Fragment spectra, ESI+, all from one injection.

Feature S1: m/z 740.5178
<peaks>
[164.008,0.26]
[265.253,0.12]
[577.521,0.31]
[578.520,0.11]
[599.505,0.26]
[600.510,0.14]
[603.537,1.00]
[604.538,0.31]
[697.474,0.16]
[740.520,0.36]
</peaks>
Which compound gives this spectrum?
Best ion formula, uncertain: C39H76NNaO8P+. This ion alone may not settle the call. Confidence 0.51. Eluted at 746 s.
Assigned peaks: 164.008 C2H8NNaO4P+; 265.253 C18H33O+; 577.521 C37H69O4+ (loss of C2H7NNaO4P); 697.474 C37H71NaO8P+ (loss of C2H5N); 740.520 C39H76NNaO8P+ precursor

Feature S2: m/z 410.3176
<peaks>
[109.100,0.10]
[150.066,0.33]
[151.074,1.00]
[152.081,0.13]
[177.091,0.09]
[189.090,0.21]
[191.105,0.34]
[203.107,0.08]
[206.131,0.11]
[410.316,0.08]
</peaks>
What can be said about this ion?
By mass alone: 152.081 C7H10N3O+. Eluted at 592 s.

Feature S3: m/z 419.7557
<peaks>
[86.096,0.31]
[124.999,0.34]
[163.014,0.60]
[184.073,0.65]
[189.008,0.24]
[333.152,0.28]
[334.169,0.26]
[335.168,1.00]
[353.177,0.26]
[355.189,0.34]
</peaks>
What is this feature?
By mass alone: 86.096 C5H12N+. Eluted at 796 s.

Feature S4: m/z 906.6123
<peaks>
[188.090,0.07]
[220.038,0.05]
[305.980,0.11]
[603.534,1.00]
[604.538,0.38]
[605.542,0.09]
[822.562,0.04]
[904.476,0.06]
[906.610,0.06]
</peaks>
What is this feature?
Tentatively CCCCCC=CCC=CCCCCCCCC(=O)OC(COC(=O)CCCCCCCCCCCCCCCCC)COP(=O)(O)OCCNCC1(O)OCC(O)C(O)C1O or a related isomer (C47H88NO13P, [M+H]+). Likely class: Glycerophospholipids. Confidence 0.52. Eluted at 574 s.
Assigned peaks: 188.090 C8H14NO4+; 603.534 C39H71O4+; 822.562 C46H81NO9P+ (loss of CH8O4); 906.610 C47H89NO13P+ precursor
Structure candidates for C47H88NO13P [M+H]+, most likely first: CCCCCC=CCC=CCCCCCCCC(=O)OC(COC(=O)CCCCCCCCCCCCCCCCC)COP(=O)(O)OCCNCC1(O)OCC(O)C(O)C1O 0.29; not listed 0.71

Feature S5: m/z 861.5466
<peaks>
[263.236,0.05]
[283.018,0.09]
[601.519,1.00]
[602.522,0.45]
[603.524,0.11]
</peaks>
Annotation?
Ion C45H82O13P+, likely [M+H]+ of C45H81O13P; structure open. Confidence 0.84. Eluted at 579 s.
Assigned peaks: 263.236 C18H31O+; 601.519 C39H69O4+

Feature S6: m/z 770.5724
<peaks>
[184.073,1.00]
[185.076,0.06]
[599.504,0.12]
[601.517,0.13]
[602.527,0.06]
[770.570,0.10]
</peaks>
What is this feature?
Best ion formula, uncertain: C43H81NO8P+. A better scan would help confirm this. Confidence 0.78. Eluted at 598 s.
Assigned peaks: 184.073 C5H15NO4P+; 599.504 C39H67O4+ (loss of C4H14NO4P); 601.517 C39H69O4+ (loss of C4H12NO4P); 770.570 C43H81NO8P+ precursor

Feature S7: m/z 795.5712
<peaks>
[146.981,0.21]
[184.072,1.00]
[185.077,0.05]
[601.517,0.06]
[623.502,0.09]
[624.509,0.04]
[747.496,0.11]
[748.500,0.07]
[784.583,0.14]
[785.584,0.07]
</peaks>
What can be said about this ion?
Best ion formula, uncertain: C45H81NO8P+. The selected precursor is its M+1 isotope peak. Confidence 0.75. Eluted at 626 s.

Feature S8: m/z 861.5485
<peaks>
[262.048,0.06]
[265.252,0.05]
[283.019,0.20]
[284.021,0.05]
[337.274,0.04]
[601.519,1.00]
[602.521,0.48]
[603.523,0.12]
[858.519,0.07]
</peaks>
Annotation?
Ion C45H82O13P+, likely [M+H]+ of C45H81O13P; structure open. Confidence 0.84. Eluted at 558 s.
Assigned peaks: 265.252 C18H33O+; 337.274 C21H37O3+; 601.519 C39H69O4+

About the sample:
Source given for the study: food metagenome
Mass spectrometer: maXis
Study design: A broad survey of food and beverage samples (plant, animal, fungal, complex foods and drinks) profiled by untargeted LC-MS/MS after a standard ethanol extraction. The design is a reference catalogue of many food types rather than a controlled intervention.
Run details: food category: food_source_plant; method: C18 reverse phase UHPLC, ESI positive, Bruker maXis impact HD; material: Grain_mixtures_zoo_foods_soy_base; extract: ethanol-water (19:1); setting: solid material, frozen
Title: GFOP - Food - Beverage - Data set 1
